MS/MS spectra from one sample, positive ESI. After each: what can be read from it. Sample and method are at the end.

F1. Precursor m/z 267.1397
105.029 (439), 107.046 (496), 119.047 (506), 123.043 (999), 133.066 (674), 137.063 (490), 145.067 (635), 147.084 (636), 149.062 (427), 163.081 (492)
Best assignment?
Unknown. It comes off at 170 s.

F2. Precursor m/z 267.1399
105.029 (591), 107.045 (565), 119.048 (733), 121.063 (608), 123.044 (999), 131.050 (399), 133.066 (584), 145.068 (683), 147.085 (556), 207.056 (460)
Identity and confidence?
Unassigned. It comes off at 172 s.

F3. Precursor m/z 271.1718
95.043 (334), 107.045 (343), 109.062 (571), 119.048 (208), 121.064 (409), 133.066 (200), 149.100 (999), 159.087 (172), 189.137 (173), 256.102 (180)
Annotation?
Unassigned. It comes off at 176 s.

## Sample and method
Source: Pseudo-nitzschia multistriata
Mass spectrometer: impact HD
Study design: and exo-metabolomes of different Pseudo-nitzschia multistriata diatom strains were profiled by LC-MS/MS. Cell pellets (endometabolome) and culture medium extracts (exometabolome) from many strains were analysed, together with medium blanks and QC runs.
Extract: methanol; C18 solid phase extraction
Material: culture supernatant (exometabolome)
Title: Pseudo-nitzschia multistriata
Keywords: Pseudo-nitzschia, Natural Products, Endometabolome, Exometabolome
